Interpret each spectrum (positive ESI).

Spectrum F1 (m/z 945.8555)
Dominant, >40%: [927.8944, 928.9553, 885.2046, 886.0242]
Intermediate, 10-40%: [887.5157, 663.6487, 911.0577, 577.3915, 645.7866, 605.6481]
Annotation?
Ion formula probably C59H113N2O6+. Another ion of the same compound would help confirm this. Retention 28.8 min.

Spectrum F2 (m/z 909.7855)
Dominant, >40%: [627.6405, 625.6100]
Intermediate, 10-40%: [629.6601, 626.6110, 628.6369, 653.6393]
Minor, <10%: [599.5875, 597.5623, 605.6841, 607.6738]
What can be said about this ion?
Likely formula C57H106O6 ([M+Na]+, ion C57H106NaO6+). Likely class: Glycerolipids. This scan alone may not settle the call. Retention 29.0 min.
Annotated peaks: m/z 607.6738 C42H87O+ | m/z 625.6100 C40H81O4+ | m/z 629.6601 C44H85O+

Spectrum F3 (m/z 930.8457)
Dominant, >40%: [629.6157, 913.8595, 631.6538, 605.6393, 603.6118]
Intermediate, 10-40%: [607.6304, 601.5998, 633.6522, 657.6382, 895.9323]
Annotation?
Ion formula probably C59H112NO6+. Retention 29.0 min.

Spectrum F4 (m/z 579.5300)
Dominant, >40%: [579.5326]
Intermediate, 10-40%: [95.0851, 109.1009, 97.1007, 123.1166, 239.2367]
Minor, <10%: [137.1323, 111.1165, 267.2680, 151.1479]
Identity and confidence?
Ion formula probably C37H71O4+. Retention 28.9 min.
Annotated peaks: m/z 95.0851 C7H11+ | m/z 97.1007 C7H13+ | m/z 109.1009 C8H13+ | m/z 111.1165 C8H15+ | m/z 123.1166 C9H15+ | m/z 137.1323 C10H17+ | m/z 151.1479 C11H19+ | m/z 239.2367 C16H31O+ | m/z 267.2680 C18H35O+ | m/z 579.5326 C37H71O4+ (precursor)

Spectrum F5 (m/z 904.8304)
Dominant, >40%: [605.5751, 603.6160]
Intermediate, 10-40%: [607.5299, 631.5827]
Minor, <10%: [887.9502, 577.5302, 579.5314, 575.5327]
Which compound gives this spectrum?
Ion formula probably C57H110NO6+. Retention 29.0 min.
Annotated peaks: m/z 579.5314 C37H71O4+ | m/z 607.5299 C38H71O5+

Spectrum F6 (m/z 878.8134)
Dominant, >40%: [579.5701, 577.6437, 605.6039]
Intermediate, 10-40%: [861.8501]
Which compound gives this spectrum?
Ion formula probably C55H108NO6+. This scan alone may not settle the call. Retention 28.9 min.

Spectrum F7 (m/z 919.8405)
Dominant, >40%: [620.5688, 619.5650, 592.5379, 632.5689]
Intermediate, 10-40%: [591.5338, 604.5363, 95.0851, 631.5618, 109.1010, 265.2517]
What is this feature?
Ion formula probably C57H111N2O6+. Another ion of the same compound would help confirm this. Retention 28.9 min.
Annotated peaks: m/z 95.0851 C7H11+ | m/z 109.1010 C8H13+ | m/z 265.2517 C18H33O+ | m/z 591.5338 C38H71O4+ | m/z 619.5650 C40H75O4+ | m/z 631.5618 C36H75N2O6+

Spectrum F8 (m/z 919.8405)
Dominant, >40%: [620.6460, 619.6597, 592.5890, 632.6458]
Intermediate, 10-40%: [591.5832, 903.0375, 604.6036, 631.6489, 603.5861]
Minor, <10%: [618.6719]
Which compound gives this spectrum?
Ion formula probably C57H111N2O6+. Another ion of the same compound would help confirm this. Retention 28.9 min.
Annotated peaks: m/z 591.5832 C38H75N2O2+ | m/z 604.6036 C40H78NO2+ | m/z 631.6489 C42H83N2O+

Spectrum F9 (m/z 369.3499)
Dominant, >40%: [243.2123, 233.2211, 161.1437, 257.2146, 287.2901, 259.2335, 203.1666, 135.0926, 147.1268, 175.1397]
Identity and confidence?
Ion formula probably C27H45+. This scan alone may not settle the call. Some main peaks are unassigned, so the spectrum may be mixed. Retention 28.8 min.

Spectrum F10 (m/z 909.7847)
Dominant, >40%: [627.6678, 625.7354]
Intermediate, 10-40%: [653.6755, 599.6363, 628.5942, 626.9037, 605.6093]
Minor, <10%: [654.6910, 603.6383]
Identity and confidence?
The ion is C57H106NaO6+. This scan alone may not settle the call. Retention 28.7 min.

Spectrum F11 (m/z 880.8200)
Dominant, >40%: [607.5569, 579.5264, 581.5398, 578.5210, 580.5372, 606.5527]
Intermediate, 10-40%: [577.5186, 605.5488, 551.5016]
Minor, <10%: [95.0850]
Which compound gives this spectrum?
The ion is C55H108NO6+. The selected precursor is its M+2 isotope peak. Retention 28.9 min.

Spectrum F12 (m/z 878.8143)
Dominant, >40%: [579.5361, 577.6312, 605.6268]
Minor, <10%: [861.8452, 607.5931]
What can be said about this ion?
Ion formula probably C55H108NO6+. Retention 29.0 min.

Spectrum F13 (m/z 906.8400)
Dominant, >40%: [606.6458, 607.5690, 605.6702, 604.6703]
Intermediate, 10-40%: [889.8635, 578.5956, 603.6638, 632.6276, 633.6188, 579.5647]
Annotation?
Ion formula probably C57H110NO6+. The selected precursor is its M+2 isotope peak. Retention 28.8 min.

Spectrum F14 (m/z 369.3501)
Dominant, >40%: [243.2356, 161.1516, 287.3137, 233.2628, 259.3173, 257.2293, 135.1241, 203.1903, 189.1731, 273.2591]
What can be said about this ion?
Ion formula probably C27H45+. This scan alone may not settle the call. Some main peaks are unassigned, so the spectrum may be mixed. Retention 29.0 min.

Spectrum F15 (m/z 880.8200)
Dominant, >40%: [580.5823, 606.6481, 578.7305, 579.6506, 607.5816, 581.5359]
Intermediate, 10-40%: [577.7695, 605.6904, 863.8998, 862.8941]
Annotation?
Ion formula probably C55H108NO6+. The selected precursor is its M+2 isotope peak. Retention 28.8 min.

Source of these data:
Organism or sample type: Homo sapiens
Instrument: LTQ Velos ETD
Study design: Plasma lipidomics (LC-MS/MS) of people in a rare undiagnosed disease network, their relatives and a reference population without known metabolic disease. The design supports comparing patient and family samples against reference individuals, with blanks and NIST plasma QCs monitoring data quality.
Material: blood plasma
Clinical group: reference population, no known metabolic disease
Method: LC-MS/MS lipidomics positive mode
Title: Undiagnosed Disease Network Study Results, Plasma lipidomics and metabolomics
